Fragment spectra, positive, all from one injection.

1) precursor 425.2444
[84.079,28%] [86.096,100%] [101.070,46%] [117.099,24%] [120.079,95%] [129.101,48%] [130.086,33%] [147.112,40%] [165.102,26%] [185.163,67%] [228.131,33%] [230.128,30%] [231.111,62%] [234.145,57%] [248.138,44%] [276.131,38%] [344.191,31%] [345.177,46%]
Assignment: Low-mass fragments fit 101.070 C4H9N2O+, 86.096 C5H12N+, 84.079 C5H10N+. Often a marker: 86.096 (leucine or isoleucine immonium), 84.079 (lysine or pipecolate immonium); isomers are possible. It comes off at 2.5 min.

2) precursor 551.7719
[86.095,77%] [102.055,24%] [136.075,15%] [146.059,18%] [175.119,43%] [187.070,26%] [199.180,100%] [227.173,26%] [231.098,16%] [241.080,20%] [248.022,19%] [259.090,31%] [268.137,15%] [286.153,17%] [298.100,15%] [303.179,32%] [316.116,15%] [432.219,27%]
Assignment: Low-mass fragments fit 102.055 C4H8NO2+, 86.095 C5H12N+. Often a marker: 86.095 (leucine or isoleucine immonium); isomers are possible. It comes off at 2.5 min.

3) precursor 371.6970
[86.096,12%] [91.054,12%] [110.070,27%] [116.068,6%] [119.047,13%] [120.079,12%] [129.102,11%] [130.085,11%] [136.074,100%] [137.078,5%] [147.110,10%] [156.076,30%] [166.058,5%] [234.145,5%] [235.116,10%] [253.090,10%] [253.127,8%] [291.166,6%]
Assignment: Low-mass fragments fit 147.110 C6H15N2O2+, 91.054 C7H7+, 86.096 C5H12N+. It comes off at 2.6 min.

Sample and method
Organism or sample type: Mus musculus
Instrument: maXis
Study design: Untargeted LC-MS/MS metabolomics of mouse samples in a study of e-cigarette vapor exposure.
Run details: extract: methanol; method: C18 reversed-phase UHPLC, positive mode, maXis Impact
Title: SEED - - E-cig
